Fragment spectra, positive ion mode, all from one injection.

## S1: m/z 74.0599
peakList = [(56.049,91,"C3H6N+ loss of H2O"),(57.033,42,"C3H5O+ loss of NH3"),(74.060,100,"C3H8NO+ precursor")]
Assignment: Ion C3H8NO+, likely [M+H]+ of C3H7NO; structure open. tR 5.2 min. CE 50.
Ranked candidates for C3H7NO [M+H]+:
- 0.32 Aminoacetone, CC(=O)CN
- 0.68 not listed

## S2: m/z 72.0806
peakList = [(55.054,100,"C4H7+ loss of NH3"),(57.057,14),(72.081,83,"C4H10N+ precursor")]
Assignment: Ion formula C4H10N+; adduct and structure open. tR 5.2 min. CE 50.

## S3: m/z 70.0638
peakList = [(41.038,1,"C3H5+ loss of CH3N"),(43.054,1,"C3H7+ loss of HCN"),(68.049,1),(70.065,100,"C4H8N+ precursor")]
Assignment: Best ion formula, uncertain: C4H8N+. tR 5.2 min. CE 50.

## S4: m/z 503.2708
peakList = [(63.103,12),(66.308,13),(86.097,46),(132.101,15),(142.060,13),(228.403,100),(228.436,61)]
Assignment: Best ion formula, uncertain: C22H39N4O9+. A better scan would help confirm this. Much of the strong signal is not assigned to this ion. tR 5.2 min. CE 50.

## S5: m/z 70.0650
peakList = [(42.034,1,"C2H4N+ loss of C2H4"),(43.054,1,"C3H7+ loss of HCN"),(68.050,1),(70.065,100,"C4H8N+ precursor")]
Assignment: Ion C4H8N+, likely [M+H]+ of C4H7N; structure open. tR 5.2 min. CE 50.
Ranked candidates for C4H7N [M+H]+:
- 0.19 1-Pyrroline, C1=NCCC1
- 0.81 not listed

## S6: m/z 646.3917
peakList = [(70.065,100,"C4H8N+"),(72.080,27,"C4H10N+"),(127.086,52,"C6H11N2O+"),(155.081,54,"C7H11N2O2+"),(162.966,22),(254.152,27,"C15H18N4+•"),(276.167,28,"C10H22N5O4+"),(348.071,24),(432.390,24),(490.116,27),(633.632,23)]
Assignment: Ion C32H52N7O7+, likely [M+H]+ of C32H51N7O7; structure open. tR 5.2 min. CE 50.

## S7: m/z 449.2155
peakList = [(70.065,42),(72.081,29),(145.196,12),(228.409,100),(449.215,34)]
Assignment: Ion formula C20H34KN4O5+; adduct and structure open. This ion alone may not settle the call. Much of the strong signal is not assigned to this ion. tR 5.2 min. CE 50.

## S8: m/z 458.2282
peakList = [(70.065,29,"C4H8N+"),(86.096,41,"C5H12N+"),(91.054,16,"C7H7+"),(119.049,12,"C8H7O+"),(127.086,6,"C6H11N2O+"),(136.076,100,"C8H10NO+"),(155.081,6,"C7H11N2O2+"),(182.082,4),(249.160,11,"C14H21N2O2+")]
Assignment: Ion C24H32N3O6+, likely [M+H]+ of C24H31N3O6; structure open. tR 5.2 min. CE 50.
Ranked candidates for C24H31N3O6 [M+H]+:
- 0.06 Tyr-Tyr-Leu, CC(C)CC(NC(=O)C(Cc1ccc(O)cc1)NC(=O)C(N)Cc1ccc(O)cc1)C(=O)O
- 0.04 Tyr-Leu-Tyr, CC(C)CC(NC(=O)C(N)Cc1ccc(O)cc1)C(=O)NC(Cc1ccc(O)cc1)C(=O)O
- 0.03 Tyr-Tyr-Ile, CCC(C)C(NC(=O)C(Cc1ccc(O)cc1)NC(=O)C(N)Cc1ccc(O)cc1)C(=O)O
- 0.87 not listed

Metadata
Source: Escherichia coli
MS platform: Thermo Orbitrap Exploris 240
Material: culture supernatant
Dose: 4x MIC
Time: 2 h
Strain: clinical isolate
Project: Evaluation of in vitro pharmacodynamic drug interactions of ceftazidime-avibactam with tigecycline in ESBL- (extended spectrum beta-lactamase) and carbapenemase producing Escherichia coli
